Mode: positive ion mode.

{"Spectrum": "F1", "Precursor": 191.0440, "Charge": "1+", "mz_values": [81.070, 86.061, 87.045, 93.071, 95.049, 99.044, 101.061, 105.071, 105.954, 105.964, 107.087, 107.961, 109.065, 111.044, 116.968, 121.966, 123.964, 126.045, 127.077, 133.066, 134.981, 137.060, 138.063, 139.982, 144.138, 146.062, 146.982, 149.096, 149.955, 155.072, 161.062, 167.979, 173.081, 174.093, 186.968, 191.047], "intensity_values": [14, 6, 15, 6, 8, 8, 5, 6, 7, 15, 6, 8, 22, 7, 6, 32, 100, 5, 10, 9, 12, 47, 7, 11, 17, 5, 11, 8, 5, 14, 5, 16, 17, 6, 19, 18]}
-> Losses from the precursor: C4H8 to 134.981. Fragments with one fitting formula: 111.044 C6H7O2+, 99.044 C5H7O2+, 95.049 C6H7O+, 87.045 C4H7O2+. RT = 48 s

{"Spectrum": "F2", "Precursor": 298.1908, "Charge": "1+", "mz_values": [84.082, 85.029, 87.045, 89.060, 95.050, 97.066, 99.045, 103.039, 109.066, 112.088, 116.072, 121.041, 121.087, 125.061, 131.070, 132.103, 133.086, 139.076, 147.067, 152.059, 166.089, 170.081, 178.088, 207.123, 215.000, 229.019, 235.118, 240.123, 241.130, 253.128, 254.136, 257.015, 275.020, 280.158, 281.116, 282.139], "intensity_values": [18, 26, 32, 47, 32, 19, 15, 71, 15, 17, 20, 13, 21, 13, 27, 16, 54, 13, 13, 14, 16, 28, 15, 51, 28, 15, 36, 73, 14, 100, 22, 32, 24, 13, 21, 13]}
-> Fragments with one fitting formula: 95.050 C6H7O+, 89.060 C4H9O2+, 87.045 C4H7O2+, 85.029 C4H5O2+. RT = 39 s

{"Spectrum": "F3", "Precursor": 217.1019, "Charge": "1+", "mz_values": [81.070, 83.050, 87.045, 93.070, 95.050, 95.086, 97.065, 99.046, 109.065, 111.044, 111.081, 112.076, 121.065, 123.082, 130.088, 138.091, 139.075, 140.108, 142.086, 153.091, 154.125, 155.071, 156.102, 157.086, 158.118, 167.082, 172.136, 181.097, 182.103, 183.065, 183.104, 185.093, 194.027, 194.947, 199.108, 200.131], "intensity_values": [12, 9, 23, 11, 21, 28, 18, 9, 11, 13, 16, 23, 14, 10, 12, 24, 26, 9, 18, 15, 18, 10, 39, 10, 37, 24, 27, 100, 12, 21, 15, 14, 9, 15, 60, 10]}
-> Fragments with one fitting formula: 158.118 C8H16NO2+, 142.086 C7H12NO2+, 112.076 C6H10NO+, 111.081 C7H11O+, 111.044 C6H7O2+, 109.065 C7H9O+, 97.065 C6H9O+, 95.086 C7H11+, 95.050 C6H7O+, 93.070 C7H9+, 87.045 C4H7O2+, 81.070 C6H9+. RT = 66 s

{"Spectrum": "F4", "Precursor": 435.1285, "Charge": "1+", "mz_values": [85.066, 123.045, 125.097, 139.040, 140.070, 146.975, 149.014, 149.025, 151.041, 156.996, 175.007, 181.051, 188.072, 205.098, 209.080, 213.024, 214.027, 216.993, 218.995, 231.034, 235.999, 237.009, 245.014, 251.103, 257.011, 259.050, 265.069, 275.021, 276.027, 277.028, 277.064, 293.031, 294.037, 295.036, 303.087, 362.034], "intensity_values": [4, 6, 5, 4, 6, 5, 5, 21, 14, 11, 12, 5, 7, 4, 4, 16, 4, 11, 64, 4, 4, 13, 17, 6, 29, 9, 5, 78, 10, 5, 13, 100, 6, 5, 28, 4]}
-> Ion formula C21H23O10+; adduct and structure open. Another ion of the same compound would help confirm this. RT = 63 s

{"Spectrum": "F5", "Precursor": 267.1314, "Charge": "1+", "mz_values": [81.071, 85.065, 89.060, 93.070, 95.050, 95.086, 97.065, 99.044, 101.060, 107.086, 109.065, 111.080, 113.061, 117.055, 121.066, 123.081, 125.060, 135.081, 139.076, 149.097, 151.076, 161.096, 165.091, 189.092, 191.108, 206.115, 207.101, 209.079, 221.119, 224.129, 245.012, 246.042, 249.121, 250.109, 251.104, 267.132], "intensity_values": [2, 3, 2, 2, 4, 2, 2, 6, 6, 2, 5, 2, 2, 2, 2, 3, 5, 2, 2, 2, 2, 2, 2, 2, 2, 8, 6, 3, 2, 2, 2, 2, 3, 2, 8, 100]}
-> Losses from the precursor: H2O to 249.121. Fragments with one fitting formula: 139.076 C8H11O2+, 125.060 C7H9O2+, 117.055 C5H9O3+, 113.061 C6H9O2+, 111.080 C7H11O+, 109.065 C7H9O+, 107.086 C8H11+, 101.060 C5H9O2+, 99.044 C5H7O2+, 97.065 C6H9O+, 95.086 C7H11+, 95.050 C6H7O+, 93.070 C7H9+, 89.060 C4H9O2+, 85.065 C5H9O+, 81.071 C6H9+. RT = 91 s

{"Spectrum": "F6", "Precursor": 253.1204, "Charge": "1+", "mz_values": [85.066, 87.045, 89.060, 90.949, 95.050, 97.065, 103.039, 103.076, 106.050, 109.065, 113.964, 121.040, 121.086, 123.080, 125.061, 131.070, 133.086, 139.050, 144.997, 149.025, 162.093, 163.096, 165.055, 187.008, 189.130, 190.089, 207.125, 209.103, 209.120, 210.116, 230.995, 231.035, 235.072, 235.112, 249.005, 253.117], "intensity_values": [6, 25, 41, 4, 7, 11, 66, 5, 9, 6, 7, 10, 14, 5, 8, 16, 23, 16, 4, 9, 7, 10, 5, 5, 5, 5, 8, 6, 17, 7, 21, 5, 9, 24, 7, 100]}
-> Ranked ion formulas (unconfirmed): C10H22O5P+, score 0.54; C9H21N2O4S+, score 0.44. The first would be C10H21O5P as [M+H]+. If C10H22O5P+: fragment formulas: 109.065 C7H9O+, 103.076 C5H11O2+, 97.065 C6H9O+, 95.050 C6H7O+, 89.060 C4H9O2+, 87.045 C4H7O2+. RT = 38 s

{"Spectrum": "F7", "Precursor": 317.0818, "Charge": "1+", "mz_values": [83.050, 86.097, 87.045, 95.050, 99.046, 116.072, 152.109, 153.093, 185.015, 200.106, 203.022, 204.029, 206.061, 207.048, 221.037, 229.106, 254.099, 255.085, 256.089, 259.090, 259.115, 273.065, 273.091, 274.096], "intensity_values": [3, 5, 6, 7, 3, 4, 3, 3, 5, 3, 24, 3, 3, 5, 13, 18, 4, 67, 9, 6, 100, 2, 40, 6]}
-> Ion formula C20H13O4+; adduct and structure open. Possibly formed in the source. Some main peaks are unassigned, so the spectrum may be mixed. RT = 49 s

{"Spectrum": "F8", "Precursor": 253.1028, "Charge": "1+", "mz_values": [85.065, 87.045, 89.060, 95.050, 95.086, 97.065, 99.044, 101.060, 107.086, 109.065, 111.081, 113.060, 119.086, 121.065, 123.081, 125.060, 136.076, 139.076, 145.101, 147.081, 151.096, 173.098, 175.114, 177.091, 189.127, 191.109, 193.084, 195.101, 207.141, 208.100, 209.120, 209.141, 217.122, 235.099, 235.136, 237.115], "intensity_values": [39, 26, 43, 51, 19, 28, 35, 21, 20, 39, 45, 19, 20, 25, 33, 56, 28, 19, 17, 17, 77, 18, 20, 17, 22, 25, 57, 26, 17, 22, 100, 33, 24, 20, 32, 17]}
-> Fragments with one fitting formula: 125.060 C7H9O2+, 119.086 C9H11+, 113.060 C6H9O2+, 111.081 C7H11O+, 107.086 C8H11+, 99.044 C5H7O2+, 97.065 C6H9O+, 95.086 C7H11+, 95.050 C6H7O+, 89.060 C4H9O2+, 87.045 C4H7O2+, 85.065 C5H9O+. RT = 87 s

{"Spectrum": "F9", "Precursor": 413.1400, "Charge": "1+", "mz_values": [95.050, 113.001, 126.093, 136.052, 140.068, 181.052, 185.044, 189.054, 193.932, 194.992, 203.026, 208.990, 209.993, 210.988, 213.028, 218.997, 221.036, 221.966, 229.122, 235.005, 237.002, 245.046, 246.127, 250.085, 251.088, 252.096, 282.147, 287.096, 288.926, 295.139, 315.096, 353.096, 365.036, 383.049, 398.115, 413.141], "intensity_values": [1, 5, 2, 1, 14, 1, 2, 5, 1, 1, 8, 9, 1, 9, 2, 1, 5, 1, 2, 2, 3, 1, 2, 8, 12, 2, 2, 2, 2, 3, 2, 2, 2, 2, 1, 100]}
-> Ion formula probably C17H26NaO10+. A better scan would help confirm this. RT = 49 s

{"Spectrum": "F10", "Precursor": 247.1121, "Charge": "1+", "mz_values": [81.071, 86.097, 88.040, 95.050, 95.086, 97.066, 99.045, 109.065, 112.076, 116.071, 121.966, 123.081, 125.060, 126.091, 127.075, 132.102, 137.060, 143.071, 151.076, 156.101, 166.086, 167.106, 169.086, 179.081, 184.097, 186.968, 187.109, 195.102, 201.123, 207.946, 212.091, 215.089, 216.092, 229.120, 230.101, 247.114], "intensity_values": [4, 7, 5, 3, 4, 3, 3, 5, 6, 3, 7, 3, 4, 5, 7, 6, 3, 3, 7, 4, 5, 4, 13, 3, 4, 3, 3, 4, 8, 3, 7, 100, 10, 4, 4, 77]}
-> Fragments with one fitting formula: 127.075 C7H11O2+, 112.076 C6H10NO+, 88.040 C3H6NO2+, 86.097 C5H12N+. RT = 45 s

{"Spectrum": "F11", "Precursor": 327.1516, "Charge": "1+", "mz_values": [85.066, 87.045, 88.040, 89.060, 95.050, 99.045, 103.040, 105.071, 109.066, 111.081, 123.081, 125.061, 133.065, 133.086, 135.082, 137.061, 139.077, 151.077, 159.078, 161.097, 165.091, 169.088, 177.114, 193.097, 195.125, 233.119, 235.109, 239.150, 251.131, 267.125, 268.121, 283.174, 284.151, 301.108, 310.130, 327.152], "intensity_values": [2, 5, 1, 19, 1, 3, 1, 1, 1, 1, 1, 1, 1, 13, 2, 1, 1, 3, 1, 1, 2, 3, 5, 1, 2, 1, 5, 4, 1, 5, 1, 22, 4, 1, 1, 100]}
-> Fragments with one fitting formula: 109.066 C7H9O+, 89.060 C4H9O2+, 88.040 C3H6NO2+, 87.045 C4H7O2+. RT = 78 s

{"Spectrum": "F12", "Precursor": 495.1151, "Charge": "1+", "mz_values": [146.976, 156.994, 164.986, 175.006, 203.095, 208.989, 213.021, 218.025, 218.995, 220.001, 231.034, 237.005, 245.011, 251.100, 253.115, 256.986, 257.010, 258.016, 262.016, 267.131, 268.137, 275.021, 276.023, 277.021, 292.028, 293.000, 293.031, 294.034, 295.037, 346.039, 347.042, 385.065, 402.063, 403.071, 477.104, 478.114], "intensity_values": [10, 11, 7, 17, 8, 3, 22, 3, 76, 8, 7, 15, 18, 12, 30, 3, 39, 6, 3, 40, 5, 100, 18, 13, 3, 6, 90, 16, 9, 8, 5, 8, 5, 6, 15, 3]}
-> Reads as iron adduct ion (FeC18H31O12+). RT = 67 s

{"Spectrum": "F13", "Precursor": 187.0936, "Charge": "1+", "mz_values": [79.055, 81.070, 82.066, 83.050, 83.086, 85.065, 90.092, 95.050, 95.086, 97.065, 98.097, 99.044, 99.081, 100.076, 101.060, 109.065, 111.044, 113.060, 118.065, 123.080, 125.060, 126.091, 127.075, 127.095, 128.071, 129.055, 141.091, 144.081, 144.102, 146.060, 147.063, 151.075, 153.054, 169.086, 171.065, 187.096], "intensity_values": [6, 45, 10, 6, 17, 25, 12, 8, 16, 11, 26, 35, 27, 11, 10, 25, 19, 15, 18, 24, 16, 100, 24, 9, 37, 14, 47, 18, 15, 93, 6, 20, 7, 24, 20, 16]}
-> Fragments with one fitting formula: 129.055 C6H9O3+, 128.071 C6H10NO2+, 118.065 C8H8N+, 113.060 C6H9O2+, 111.044 C6H7O2+. RT = 58 s

{"Spectrum": "F14", "Precursor": 259.1148, "Charge": "1+", "mz_values": [81.071, 83.050, 85.066, 86.061, 93.070, 95.050, 95.086, 97.066, 99.044, 101.060, 107.086, 109.065, 109.103, 111.046, 111.081, 123.081, 125.060, 125.098, 127.077, 135.082, 139.076, 141.093, 143.107, 149.098, 151.076, 153.091, 161.066, 170.120, 180.104, 181.088, 198.116, 205.122, 207.105, 223.136, 242.179, 259.115], "intensity_values": [3, 3, 3, 7, 4, 9, 4, 5, 5, 3, 3, 4, 3, 3, 7, 5, 5, 5, 2, 2, 7, 3, 19, 3, 3, 5, 2, 4, 3, 3, 3, 4, 2, 3, 3, 100], "ion": ["", "C5H7O+", "", "", "C7H9+", "C6H7O+", "C7H11+", "", "C5H7O2+", "C5H9O2+", "C8H11+", "C7H9O+", "", "", "C7H11O+", "", "C7H9O2+", "", "", "", "C8H11O2+", "", "C8H15O2+", "", "C9H11O2+", "C9H13O2+", "", "", "", "", "", "", "", "", "", "C10H20NaO6+ precursor"]}
-> Ion formula probably C10H20NaO6+. Another ion of the same compound would help confirm this. RT = 86 s

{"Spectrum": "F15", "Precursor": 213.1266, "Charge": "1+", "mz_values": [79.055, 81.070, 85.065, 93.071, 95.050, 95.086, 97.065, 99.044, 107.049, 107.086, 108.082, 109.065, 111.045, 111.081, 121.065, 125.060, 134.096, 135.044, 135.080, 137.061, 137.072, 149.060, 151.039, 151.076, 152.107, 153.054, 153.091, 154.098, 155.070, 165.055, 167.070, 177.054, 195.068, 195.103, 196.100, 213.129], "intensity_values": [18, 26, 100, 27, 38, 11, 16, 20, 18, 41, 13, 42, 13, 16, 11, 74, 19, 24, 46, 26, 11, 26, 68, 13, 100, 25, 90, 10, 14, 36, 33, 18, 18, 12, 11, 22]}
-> Ion formula probably C15H17O+. Some main peaks are unassigned, so the spectrum may be mixed. RT = 53 s

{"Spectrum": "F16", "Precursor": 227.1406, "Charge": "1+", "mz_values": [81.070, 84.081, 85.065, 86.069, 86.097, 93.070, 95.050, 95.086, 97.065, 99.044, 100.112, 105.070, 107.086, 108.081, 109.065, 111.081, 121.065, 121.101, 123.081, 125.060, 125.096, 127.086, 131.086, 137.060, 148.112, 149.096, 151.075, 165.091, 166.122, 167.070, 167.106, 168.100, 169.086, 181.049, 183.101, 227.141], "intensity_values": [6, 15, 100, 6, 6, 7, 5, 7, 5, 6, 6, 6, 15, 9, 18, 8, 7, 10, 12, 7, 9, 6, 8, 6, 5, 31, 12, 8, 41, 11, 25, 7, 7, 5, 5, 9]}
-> Fragments with one fitting formula: 148.112 C10H14N+, 131.086 C10H11+, 125.060 C7H9O2+, 121.101 C9H13+, 121.065 C8H9O+, 111.081 C7H11O+, 109.065 C7H9O+, 108.081 C7H10N+, 107.086 C8H11+, 105.070 C8H9+, 100.112 C6H14N+, 99.044 C5H7O2+, 97.065 C6H9O+, 95.086 C7H11+, 95.050 C6H7O+, 93.070 C7H9+, 86.097 C5H12N+, 85.065 C5H9O+, 84.081 C5H10N+, 81.070 C6H9+. RT = 87 s

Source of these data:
Source given for the study: environmental samples
Mass spectrometer: Q Exactive
Material: surface swab
Extract: 50% ethanol swab
Setting: roommates apartment
Title: MS Human Habitat Group 4
Accession: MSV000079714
